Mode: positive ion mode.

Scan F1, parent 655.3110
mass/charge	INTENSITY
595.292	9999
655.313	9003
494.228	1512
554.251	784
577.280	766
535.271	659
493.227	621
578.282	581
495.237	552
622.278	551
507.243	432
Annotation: The ion is C37H43N4O7+. A better scan would help confirm this. tR 719 s.

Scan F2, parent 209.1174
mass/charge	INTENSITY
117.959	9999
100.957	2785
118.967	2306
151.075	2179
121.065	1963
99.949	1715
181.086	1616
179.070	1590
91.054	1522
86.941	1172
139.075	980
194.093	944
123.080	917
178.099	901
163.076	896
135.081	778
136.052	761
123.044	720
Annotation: The ion is C12H17O3+. Some main peaks are unassigned, so the spectrum may be mixed. tR 681 s.

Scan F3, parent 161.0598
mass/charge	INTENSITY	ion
78.930	9999
133.065	6767	C9H9O+ (loss of CO)
79.054	4953	C6H7+ (loss of C4H2O2)
118.041	4519	C8H6O+•
96.941	3952
103.054	3664	C8H7+ (loss of C2H2O2)
146.084	2734
95.049	2593	C6H7O+ (loss of C4H2O)
90.046	2438	C7H6+•
105.070	2149	C8H9+ (loss of C2O2)
119.957	1510
61.928	1213
91.054	507	C7H7+ (loss of C3H2O2)
Annotation: The ion is C10H9O2+. Class: Cinnamic acids and derivatives. May be an in-source fragment. tR 725 s.

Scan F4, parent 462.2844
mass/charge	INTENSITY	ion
249.149	9999	C15H21O3+
209.117	7040	C12H17O3+
181.086	5947	C10H13O3+
218.130	5849	C14H18O2+•
217.122	3984	C14H17O2+
202.099	2345	C13H14O2+•
194.094	1008	C11H14O3+•
186.104	885
207.102	838	C12H15O3+
151.075	659	C9H11O2+
177.091	607	C11H13O2+
219.138	569	C14H19O2+
195.101	562	C11H15O3+
203.106	556	C13H15O2+
220.109	526
234.125	509
178.100	456
81.070	416	C6H9+
Annotation: Tentative composition C26H40NO6+. tR 720 s.

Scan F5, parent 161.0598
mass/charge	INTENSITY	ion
78.930	9999
133.065	7992	C9H9O+ (loss of CO)
79.054	6342	C6H7+ (loss of C4H2O2)
118.041	6323	C8H6O+•
103.054	5205	C8H7+ (loss of C2H2O2)
96.941	4521
146.084	4023
95.049	3801	C6H7O+ (loss of C4H2O)
90.046	2761	C7H6+•
105.070	2065	C8H9+ (loss of C2O2)
119.957	1521
61.928	1379
77.038	908	C6H5+ (loss of C4H4O2)
66.046	746
91.054	420	C7H7+ (loss of C3H2O2)
Annotation: The ion is C10H9O2+. May be an in-source fragment. tR 700 s.

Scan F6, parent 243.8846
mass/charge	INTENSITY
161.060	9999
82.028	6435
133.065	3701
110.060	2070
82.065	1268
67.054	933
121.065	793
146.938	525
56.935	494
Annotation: No confident formula. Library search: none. tR 725 s.

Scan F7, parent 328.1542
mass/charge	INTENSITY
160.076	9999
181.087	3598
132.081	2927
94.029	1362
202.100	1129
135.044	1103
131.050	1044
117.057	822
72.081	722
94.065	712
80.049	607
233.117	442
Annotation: The ion is C19H22NO4+. tR 690 s.

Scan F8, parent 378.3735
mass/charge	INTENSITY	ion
86.096	9999	C5H12N+
112.075	8608	C6H10NO+
378.374	5239	C25H48NO+ precursor
69.070	3112	C5H9+
154.122	1332	C9H16NO+
84.080	1025	C5H10N+
168.138	861	C10H18NO+
98.060	774	C5H8NO+
182.154	519	C11H20NO+ (loss of C14H28)
Annotation: C25H48NO+; most likely C25H47NO as [M+H]+. No structure assigned. Class: Piperidines. tR 686 s.

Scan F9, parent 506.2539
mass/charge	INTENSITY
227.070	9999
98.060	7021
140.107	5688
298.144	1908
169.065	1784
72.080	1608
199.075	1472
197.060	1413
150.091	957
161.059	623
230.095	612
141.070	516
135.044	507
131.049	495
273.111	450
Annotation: Tentative formulas, best first: C30H36NO6+, score 0.81. If C30H36NO6+: peaks explained: 298.144 C18H20NO3+, 273.111 C16H17O4+, 227.070 C14H11O3+, 199.075 C13H11O2+, 197.060 C13H9O2+, 169.065 C12H9O+, 161.059 C10H9O2+, 150.091 C9H12NO+, 141.070 C11H9+, 140.107 C8H14NO+, 135.044 C8H7O2+, 131.049 C9H7O+, 98.060 C5H8NO+, 72.080 C4H10N+. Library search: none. tR 724 s.

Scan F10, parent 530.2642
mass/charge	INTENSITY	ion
161.060	9999	C10H9O2+
209.117	1681	C12H17O3+
237.112	1191	C13H17O4+
148.038	843	C8H6NO2+
224.899	696
245.861	565
88.890	517
Annotation: Tentative composition C31H36N3O5+. tR 677 s.
Ranked candidates for C31H35N3O5 [M+H]+: CCCCCOc1ccc(C2C(=C(O)c3ccc4c(c3)CC(C)O4)C(=O)C(=O)N2CCCn2ccnc2)cc1 0.12; something else 0.88

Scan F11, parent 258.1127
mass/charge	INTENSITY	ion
161.060	9999	C10H9O2+ (loss of C5H7NO)
133.065	3117	C9H9O+ (loss of C6H7NO2)
58.065	1184	C3H8N+
191.069	417	C11H11O3+ (loss of C4H5N)
Annotation: [M+H]+ of C15H15NO3; a weak lead is COc1ccc(C=CC(=O)N2CCC=CC2=O)cc1 or something close to it. Class: Cinnamic acids and derivatives. tR 682 s.
Ranked candidates for C15H15NO3 [M+H]+: COc1ccc(C=CC(=O)N2CCC=CC2=O)cc1 0.34; something else 0.66

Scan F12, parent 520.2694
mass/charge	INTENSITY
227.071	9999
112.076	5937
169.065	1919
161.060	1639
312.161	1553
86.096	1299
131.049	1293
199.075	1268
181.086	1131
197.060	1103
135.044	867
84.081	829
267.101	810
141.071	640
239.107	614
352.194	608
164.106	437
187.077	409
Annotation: Low-mass fragments fit 112.076 C6H10NO+, 86.096 C5H12N+, 84.081 C5H10N+. No confident formula. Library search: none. tR 734 s.

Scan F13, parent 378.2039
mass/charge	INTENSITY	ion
112.075	9999	C6H10NO+
86.096	8603	C5H12N+
69.070	2807	C5H9+
154.122	1452	C9H16NO+
84.080	982	C5H10N+
98.060	655	C5H8NO+
89.059	571
Annotation: [M+Na]+ of C22H29NO3; best candidate, uncertain: Pipercide, CC(C)CNC(=O)C=CC=CCCCCC=Cc1ccc2c(c1)OCO2. Class: Benzodioxoles. This ion alone may not settle the call. tR 731 s.

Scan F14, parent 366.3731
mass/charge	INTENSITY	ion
366.373	9999	C24H48NO+ precursor
72.081	1775	C4H10N+
187.075	1290
112.076	1119	C6H10NO+
157.065	757
129.070	374
142.123	329	C8H16NO+
218.155	304
69.070	275	C5H9+
179.130	243
138.091	232
163.884	179
135.044	177
84.081	155	C5H10N+
220.841	155
Annotation: Tentative composition C24H48NO+. tR 738 s.
Ranked candidates for C24H47NO [M+H]+: Eicosanoic acid, pyrrolidide, CCCCCCCCCCCCCCCCCCCC(=O)N1CCCC1 0.16; 3,7,11,15-tetramethyl-1-pyrrolidin-1-ylhexadecan-1-one, CC(C)CCCC(C)CCCC(C)CCCC(C)CC(=O)N1CCCC1 0.04; something else 0.80

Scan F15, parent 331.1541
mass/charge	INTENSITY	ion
165.091	9999	C10H13O2+ (loss of C9H10O3)
151.075	7729	C9H11O2+ (loss of C10H12O3)
177.091	5585	C11H13O2+ (loss of C8H10O3)
146.073	4660	C10H10O+•
150.068	2966	C9H10O2+•
300.136	2934
121.065	2524	C8H9O+
285.113	2308
165.055	911	C9H9O3+ (loss of C10H14O2)
117.070	851	C9H9+
167.070	845	C9H11O3+ (loss of C10H12O2)
149.060	844	C9H9O2+ (loss of C10H14O3)
147.080	776	C10H11O+ (loss of C9H12O4)
225.091	771	C15H13O2+ (loss of C4H10O3)
162.068	770
135.080	765	C9H11O+ (loss of C10H12O4)
164.083	708
316.132	684
Annotation: [M+H]+ of C19H22O5; a weak lead is COc1ccc(C=Cc2cc(OC)c(OC)c(OC)c2)cc1OC or something close to it. Class: Stilbenes. tR 689 s.

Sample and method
Species: Piper
Instrument: Orbitrap ID-X
Preparation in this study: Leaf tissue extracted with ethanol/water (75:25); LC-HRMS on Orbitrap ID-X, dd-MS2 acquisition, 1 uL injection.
Material: leaf
Extract: ethanol/water 75:25
Method: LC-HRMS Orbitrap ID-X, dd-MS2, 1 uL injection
Dataset: Piper Plants LC-HRMS Screening
